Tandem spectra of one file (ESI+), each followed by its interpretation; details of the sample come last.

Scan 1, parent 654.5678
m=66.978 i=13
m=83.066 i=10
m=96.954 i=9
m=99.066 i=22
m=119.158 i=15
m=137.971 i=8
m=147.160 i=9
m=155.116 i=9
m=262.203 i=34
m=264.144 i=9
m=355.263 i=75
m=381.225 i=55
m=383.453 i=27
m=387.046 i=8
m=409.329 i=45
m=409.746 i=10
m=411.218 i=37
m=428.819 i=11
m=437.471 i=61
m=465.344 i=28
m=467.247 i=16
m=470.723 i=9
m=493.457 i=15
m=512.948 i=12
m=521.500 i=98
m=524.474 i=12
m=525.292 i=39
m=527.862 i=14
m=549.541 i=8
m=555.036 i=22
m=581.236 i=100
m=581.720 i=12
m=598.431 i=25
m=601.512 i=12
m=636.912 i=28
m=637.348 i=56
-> Not annotated. Elutes at 31.1 min.

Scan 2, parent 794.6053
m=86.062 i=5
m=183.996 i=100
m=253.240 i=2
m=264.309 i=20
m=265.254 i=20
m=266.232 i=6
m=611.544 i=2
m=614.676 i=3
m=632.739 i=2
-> Ion formula C46H85NO7P+; adduct and structure open. This scan alone may not settle the call. Elutes at 31.1 min.

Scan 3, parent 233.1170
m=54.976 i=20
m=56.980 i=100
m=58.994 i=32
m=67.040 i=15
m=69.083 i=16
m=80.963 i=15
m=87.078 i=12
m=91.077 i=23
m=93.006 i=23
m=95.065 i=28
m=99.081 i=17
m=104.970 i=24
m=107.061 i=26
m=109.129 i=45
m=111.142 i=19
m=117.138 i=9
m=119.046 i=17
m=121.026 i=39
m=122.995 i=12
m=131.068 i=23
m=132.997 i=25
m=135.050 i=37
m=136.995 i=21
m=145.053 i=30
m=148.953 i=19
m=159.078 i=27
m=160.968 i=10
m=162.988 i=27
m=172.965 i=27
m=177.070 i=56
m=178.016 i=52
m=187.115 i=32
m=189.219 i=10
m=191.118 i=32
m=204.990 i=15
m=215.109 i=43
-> Best ion formula, uncertain: C14H17O3+. Some main peaks are unassigned, so the spectrum may be mixed. Elutes at 31.2 min.

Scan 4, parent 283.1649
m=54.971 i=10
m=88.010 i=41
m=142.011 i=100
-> Best ion formula, uncertain: C14H23N2O4+. This scan alone may not settle the call. Some main peaks are unassigned, so the spectrum may be mixed. Elutes at 31.1 min.

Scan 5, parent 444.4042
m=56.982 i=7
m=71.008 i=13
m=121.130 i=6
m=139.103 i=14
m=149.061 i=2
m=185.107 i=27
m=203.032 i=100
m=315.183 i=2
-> Best ion formula, uncertain: C26H54NO4+. This scan alone may not settle the call. Elutes at 31.2 min.

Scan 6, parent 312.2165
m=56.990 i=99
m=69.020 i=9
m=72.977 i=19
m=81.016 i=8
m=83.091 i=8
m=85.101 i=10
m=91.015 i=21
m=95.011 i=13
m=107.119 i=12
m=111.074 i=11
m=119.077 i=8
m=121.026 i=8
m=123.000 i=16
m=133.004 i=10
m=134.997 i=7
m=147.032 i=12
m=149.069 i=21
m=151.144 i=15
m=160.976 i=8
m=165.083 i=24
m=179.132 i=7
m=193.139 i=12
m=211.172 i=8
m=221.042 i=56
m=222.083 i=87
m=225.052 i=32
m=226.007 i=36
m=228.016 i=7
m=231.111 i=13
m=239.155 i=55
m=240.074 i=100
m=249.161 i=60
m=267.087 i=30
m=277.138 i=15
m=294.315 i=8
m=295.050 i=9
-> Best ion formula, uncertain: C17H30NO4+. This scan alone may not settle the call. Some main peaks are unassigned, so the spectrum may be mixed. Elutes at 31.2 min.

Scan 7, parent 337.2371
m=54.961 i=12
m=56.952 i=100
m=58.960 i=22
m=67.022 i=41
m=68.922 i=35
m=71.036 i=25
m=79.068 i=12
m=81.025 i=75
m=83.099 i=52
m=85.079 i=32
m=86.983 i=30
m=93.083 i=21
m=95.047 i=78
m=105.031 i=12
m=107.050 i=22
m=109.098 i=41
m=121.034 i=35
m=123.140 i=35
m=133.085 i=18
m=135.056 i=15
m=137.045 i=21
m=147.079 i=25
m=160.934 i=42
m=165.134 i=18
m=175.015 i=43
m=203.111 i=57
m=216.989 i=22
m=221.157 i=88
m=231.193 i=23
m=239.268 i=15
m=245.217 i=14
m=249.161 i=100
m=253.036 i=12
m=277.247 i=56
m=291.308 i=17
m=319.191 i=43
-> Best ion formula, uncertain: C20H33O4+. Some main peaks are unassigned, so the spectrum may be mixed. Elutes at 31.2 min.

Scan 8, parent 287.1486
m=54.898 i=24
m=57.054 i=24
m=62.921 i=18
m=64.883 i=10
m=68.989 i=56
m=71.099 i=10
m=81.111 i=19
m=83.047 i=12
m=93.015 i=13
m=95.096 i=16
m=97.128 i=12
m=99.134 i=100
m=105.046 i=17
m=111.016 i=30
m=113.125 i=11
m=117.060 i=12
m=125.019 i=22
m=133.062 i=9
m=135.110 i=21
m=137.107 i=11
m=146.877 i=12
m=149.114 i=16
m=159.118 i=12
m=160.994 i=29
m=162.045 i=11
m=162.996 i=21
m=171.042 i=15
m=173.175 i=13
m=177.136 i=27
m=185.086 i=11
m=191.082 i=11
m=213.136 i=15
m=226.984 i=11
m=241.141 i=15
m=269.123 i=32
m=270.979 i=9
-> No annotation. Elutes at 31.2 min.

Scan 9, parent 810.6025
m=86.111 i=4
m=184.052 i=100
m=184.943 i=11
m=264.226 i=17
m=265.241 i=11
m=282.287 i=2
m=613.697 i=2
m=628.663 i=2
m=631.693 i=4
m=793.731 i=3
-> A weak lead: PC 38:4, C46H84NO8P, [M+H]+. This scan alone may not settle the call. Elutes at 31.2 min.

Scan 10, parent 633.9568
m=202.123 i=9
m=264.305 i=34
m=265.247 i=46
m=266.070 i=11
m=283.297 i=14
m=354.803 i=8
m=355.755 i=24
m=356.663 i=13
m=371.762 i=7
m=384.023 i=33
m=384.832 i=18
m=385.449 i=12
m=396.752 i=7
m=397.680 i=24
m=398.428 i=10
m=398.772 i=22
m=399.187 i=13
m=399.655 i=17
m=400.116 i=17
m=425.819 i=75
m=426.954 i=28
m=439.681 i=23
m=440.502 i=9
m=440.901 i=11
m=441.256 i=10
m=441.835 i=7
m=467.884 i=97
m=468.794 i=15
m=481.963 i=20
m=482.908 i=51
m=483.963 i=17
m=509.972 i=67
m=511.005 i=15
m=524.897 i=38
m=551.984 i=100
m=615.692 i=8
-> Likely inorganic or metal-containing ion. Elutes at 31.1 min.

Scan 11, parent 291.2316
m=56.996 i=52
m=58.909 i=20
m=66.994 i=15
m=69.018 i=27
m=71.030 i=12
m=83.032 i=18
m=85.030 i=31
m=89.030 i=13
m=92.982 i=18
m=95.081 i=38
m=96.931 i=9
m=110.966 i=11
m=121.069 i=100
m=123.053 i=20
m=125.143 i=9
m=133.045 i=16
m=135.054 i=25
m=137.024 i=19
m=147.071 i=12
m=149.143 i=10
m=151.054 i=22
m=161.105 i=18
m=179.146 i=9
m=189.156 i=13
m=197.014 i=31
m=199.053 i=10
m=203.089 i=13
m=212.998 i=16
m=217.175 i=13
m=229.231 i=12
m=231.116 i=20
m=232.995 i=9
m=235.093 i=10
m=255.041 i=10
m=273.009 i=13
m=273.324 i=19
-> Best ion formula, uncertain: C19H31O2+. Some main peaks are unassigned, so the spectrum may be mixed. Elutes at 31.1 min.

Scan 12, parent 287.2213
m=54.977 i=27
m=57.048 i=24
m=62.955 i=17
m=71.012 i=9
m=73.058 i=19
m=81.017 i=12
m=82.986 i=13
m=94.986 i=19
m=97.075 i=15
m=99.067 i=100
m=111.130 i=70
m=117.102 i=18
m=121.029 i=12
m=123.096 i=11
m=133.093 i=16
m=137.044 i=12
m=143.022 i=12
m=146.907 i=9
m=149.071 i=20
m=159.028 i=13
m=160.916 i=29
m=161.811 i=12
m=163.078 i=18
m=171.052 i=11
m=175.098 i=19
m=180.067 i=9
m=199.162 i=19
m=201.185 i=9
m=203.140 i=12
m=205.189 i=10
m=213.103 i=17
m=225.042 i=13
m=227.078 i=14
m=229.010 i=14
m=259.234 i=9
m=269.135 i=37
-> Unknown. Elutes at 31.1 min.

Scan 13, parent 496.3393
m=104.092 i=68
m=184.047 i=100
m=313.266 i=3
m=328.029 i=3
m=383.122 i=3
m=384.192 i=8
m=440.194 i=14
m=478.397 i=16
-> Best ion formula, uncertain: C24H51NO7P+. This scan alone may not settle the call. Some main peaks are unassigned, so the spectrum may be mixed. Elutes at 31.2 min.

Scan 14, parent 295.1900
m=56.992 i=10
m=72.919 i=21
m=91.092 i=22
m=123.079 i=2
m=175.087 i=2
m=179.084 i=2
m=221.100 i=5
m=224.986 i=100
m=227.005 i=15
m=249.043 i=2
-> Likely siloxane background ion. This scan alone may not settle the call. Elutes at 31.2 min.

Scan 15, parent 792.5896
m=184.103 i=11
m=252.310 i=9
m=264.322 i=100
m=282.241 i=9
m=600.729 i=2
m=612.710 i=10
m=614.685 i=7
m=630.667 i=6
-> Best ion formula, uncertain: C46H83NO7P+. Some main peaks are unassigned, so the spectrum may be mixed. Elutes at 31.1 min.

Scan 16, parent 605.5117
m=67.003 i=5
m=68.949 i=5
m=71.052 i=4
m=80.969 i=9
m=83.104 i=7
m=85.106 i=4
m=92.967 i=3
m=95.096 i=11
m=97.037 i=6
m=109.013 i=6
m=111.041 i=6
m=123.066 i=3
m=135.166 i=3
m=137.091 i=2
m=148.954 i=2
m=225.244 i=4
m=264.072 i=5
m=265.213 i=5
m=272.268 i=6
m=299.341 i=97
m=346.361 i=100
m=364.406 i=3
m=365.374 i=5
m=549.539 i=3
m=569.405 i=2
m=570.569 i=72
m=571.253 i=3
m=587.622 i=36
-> Best ion formula, uncertain: C36H70NaO5+. Another ion of the same compound would help confirm this. Some main peaks are unassigned, so the spectrum may be mixed. Elutes at 31.1 min.

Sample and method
Sample origin: Homo sapiens
MS platform: Orbitrap Eclipse
Material: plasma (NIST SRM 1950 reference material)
Method: MS/MS in quadrupole linear ion trap
Title: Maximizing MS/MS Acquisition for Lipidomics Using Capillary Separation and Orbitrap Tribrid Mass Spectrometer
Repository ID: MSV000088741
